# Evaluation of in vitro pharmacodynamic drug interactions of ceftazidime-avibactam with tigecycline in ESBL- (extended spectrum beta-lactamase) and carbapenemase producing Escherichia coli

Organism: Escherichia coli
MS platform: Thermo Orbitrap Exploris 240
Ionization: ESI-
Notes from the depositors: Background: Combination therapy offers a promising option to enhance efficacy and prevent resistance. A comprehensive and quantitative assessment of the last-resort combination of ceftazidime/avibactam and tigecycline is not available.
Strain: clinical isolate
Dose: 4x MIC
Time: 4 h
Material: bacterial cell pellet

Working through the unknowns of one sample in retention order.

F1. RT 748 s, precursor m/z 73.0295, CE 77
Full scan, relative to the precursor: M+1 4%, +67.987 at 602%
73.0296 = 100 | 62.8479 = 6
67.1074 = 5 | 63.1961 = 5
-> Ion formula C3H5O2-; adduct and structure open. This scan alone may not settle the call.

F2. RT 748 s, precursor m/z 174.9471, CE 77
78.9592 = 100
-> Best ion formula, uncertain: CH4O6PS-. This scan alone may not settle the call. (p = 0.70).
Assigned peaks: 78.9592: O3P-

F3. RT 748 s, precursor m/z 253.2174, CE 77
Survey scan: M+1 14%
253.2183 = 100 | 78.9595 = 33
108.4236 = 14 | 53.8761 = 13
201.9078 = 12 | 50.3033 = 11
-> Ion formula C16H29O2-; adduct and structure open. This scan alone may not settle the call.
